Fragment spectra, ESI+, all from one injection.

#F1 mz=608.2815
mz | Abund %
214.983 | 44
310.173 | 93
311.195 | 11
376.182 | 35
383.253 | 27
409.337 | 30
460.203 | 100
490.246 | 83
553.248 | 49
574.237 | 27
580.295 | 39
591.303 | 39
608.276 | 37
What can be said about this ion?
Ranked ion formulas (unconfirmed): C27H47NO12P+ (score 0.20, explains 78%). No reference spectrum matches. Eluted at 1.8 min.

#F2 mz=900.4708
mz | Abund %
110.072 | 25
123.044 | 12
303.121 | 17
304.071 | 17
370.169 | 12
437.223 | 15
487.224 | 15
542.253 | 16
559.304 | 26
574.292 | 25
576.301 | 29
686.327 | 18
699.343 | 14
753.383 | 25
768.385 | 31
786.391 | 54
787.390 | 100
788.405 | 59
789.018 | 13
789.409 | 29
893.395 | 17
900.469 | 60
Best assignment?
Best ion formula, uncertain: C45H62N11O9+. Eluted at 3.8 min.
Peak assignments: 123.044 C7H7O2+; 304.071 C17H10N3O3+; 786.391 C40H52N9O8+; 788.405 C40H54N9O8+; 900.469 C45H62N11O9+ precursor
Ranked candidates for C45H61N11O9 [M+H]+: 0.15 CC(C)CC(NC(=O)C1COCc2cnnn2CCCCC(=O)NCC(=O)N2CCCC2C(=O)NC(Cc2cccc3ccccc23)C(=O)N1)C(=O)NC(C)C(=O)N1CCCC1C(N)=O; 0.85 not listed

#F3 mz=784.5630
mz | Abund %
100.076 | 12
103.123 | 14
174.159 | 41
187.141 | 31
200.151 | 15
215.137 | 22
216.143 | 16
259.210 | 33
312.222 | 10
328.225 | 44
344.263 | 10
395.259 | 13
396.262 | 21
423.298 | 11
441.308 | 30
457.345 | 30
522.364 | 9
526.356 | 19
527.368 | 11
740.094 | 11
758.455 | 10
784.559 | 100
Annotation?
Small ions: 174.159 C8H20N3O+, 103.123 C5H15N2+, 100.076 C5H10NO+. Formula: undetermined. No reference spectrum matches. Eluted at 3.9 min.

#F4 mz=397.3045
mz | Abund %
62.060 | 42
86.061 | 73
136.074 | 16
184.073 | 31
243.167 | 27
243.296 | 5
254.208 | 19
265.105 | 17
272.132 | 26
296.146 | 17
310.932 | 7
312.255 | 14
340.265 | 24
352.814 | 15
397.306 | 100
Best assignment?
Small ions: 86.061 C4H8NO+, 62.060 C2H8NO+. Formula: undetermined. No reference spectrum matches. Eluted at 3.6 min.

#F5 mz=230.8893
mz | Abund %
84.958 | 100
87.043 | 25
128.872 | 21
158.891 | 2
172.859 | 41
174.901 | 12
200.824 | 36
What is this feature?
Reads as inorganic or metal-containing ion. Eluted at 2.3 min.

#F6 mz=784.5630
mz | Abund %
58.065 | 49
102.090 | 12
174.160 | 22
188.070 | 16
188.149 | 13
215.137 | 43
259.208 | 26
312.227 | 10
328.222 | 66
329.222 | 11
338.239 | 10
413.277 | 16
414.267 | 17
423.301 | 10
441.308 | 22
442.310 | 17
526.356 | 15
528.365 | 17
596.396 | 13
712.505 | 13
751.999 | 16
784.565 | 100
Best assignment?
Small ions: 174.160 C8H20N3O+, 58.065 C3H8N+. Formula: undetermined. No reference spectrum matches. Eluted at 3.4 min.

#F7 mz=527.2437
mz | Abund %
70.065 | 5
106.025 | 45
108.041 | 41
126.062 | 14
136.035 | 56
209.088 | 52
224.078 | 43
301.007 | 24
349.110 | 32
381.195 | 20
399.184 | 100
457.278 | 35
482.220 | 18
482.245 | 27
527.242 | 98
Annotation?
Mass differences fit CH3NO to 482.220. Small ions: 70.065 C4H8N+. Formula: undetermined. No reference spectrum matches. Eluted at 3.9 min.

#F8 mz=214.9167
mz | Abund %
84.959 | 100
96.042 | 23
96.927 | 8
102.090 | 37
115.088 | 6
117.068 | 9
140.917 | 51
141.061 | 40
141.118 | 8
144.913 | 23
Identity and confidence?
Reads as inorganic or metal-containing ion. This scan alone may not settle the call. Eluted at 3.3 min.

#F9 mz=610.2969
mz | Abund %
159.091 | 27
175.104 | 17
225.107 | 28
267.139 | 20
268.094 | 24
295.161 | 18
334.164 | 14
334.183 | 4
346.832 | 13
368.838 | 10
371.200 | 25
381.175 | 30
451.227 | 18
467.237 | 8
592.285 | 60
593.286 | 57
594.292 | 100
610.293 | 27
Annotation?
Mass differences fit H2O to 592.285. Small ions: 159.091 C10H11N2+. Often a marker: 159.091 (tryptophan immonium); isomers are possible. Formula: undetermined. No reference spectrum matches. Eluted at 3.6 min.

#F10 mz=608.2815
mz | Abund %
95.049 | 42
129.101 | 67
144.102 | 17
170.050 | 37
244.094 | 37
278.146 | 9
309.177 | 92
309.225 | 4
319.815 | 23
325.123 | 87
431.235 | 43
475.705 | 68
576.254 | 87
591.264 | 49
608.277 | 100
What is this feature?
Mass differences fit CH4O to 576.254. Small ions: 144.102 C7H14NO2+. Formula: undetermined. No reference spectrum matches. Eluted at 3.4 min.

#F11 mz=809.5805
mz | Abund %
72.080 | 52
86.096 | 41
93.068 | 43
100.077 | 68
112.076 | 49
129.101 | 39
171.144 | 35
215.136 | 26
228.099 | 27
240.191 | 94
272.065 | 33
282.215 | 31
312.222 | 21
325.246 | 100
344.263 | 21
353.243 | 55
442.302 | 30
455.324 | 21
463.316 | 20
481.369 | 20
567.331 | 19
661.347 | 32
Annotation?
Small ions: 112.076 C6H10NO+, 86.096 C5H12N+. Often a marker: 86.096 (leucine or isoleucine immonium); isomers are possible. Formula: undetermined. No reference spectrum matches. Eluted at 4.0 min.

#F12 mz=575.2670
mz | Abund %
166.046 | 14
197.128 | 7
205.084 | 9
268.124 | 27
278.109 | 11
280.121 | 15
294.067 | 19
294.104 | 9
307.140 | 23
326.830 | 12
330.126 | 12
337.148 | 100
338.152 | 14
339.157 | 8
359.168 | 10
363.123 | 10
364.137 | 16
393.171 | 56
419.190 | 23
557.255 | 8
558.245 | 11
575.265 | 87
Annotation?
Formula: undetermined. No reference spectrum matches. Eluted at 2.3 min.

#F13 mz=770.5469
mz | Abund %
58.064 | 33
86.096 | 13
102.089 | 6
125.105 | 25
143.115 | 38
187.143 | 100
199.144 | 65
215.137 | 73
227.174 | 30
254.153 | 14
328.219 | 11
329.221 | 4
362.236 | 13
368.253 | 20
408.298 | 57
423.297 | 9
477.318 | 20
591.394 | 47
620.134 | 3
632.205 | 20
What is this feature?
Small ions: 86.096 C5H12N+, 58.064 C3H8N+. Formula: undetermined. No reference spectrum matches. Eluted at 1.7 min.

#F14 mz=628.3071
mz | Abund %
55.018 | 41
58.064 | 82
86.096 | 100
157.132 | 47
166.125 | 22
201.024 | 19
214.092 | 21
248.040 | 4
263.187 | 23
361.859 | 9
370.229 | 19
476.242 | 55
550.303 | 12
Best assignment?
Small ions: 86.096 C5H12N+, 58.064 C3H8N+, 55.018 C3H3O+. Often a marker: 86.096 (leucine or isoleucine immonium); isomers are possible. Formula: undetermined. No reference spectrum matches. Eluted at 2.7 min.

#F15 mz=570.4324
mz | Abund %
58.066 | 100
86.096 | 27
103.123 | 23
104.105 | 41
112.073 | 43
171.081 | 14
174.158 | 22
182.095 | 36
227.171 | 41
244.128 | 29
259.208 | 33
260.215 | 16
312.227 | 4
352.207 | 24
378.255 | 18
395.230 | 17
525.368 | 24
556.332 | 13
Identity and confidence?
Small ions: 103.123 C5H15N2+, 86.096 C5H12N+, 58.066 C3H8N+. Often a marker: 86.096 (leucine or isoleucine immonium); isomers are possible. Formula: undetermined. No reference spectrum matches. Eluted at 2.7 min.

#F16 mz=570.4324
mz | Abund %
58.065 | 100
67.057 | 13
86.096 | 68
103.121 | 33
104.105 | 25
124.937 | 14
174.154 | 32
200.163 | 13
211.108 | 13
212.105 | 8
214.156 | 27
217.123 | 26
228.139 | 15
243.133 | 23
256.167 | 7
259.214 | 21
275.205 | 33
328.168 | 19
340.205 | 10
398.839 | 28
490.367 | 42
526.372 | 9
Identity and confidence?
Small ions: 86.096 C5H12N+, 58.065 C3H8N+. Often a marker: 86.096 (leucine or isoleucine immonium); isomers are possible. Formula: undetermined. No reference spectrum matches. Eluted at 3.7 min.

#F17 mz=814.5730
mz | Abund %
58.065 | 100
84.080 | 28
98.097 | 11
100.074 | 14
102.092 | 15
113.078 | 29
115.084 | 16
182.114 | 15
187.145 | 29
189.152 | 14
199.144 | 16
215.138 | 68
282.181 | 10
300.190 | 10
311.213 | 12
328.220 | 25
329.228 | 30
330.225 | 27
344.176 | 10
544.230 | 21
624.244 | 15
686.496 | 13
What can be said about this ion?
Small ions: 102.092 C5H12NO+, 98.097 C6H12N+, 84.080 C5H10N+, 58.065 C3H8N+. Often a marker: 84.080 (lysine or pipecolate immonium); isomers are possible. Formula: undetermined. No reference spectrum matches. Eluted at 3.0 min.

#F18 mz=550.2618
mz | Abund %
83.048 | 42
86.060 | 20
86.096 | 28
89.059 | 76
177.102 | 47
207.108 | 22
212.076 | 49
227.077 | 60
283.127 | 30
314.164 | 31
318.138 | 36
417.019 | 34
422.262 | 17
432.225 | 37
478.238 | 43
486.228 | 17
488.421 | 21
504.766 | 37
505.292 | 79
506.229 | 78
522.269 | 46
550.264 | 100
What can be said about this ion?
Mass differences fit CO to 522.269. Small ions: 89.059 C4H9O2+, 86.096 C5H12N+, 86.060 C4H8NO+. Often a marker: 89.059 (polyethylene glycol unit), 86.096 (leucine or isoleucine immonium); isomers are possible. Formula: undetermined. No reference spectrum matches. Eluted at 3.6 min.

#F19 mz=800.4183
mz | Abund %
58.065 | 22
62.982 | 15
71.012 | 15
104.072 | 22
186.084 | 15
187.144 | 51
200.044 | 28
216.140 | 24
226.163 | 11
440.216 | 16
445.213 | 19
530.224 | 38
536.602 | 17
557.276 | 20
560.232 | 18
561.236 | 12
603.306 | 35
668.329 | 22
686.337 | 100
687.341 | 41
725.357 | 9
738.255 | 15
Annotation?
Small ions: 71.012 C3H3O2+, 58.065 C3H8N+. Formula: undetermined. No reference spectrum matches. Eluted at 3.1 min.

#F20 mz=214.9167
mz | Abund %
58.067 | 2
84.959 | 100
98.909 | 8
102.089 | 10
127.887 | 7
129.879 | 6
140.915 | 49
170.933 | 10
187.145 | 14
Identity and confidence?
Reads as inorganic or metal-containing ion. Eluted at 1.8 min.

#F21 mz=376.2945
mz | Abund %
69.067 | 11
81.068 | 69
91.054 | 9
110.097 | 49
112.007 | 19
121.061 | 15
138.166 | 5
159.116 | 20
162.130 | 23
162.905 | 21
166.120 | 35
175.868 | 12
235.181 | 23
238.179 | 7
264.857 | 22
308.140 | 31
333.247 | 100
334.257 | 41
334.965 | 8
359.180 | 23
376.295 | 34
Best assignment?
Small ions: 159.116 C12H15+, 110.097 C7H12N+, 91.054 C7H7+. Formula: undetermined. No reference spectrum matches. Eluted at 3.5 min.

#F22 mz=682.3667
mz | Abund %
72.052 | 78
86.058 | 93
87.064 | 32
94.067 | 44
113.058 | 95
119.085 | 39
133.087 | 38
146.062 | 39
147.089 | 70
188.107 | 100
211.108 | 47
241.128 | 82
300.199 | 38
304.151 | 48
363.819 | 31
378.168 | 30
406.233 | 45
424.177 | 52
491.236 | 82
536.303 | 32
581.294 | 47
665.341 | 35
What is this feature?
Best ion formula, uncertain: C35H53N3NaO9+. This scan alone may not settle the call. Eluted at 3.0 min.
Peak assignments: 113.058 C4H10NaO2+; 119.085 C9H11+; 147.089 C7H12N2Na+; 188.107 C12H14NO+; 241.128 C9H21O7+; 424.177 C24H26NO6+; 536.303 C32H42NO6+; 665.341 C35H50N2NaO9+

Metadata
The study covers: Tolypocladium inflatum, Tolypocladium geodes, Tolypocladium cylindrosporum, Tolypocladium tundrense
MS platform: 6545 Q-TOF LC/MS
Preparation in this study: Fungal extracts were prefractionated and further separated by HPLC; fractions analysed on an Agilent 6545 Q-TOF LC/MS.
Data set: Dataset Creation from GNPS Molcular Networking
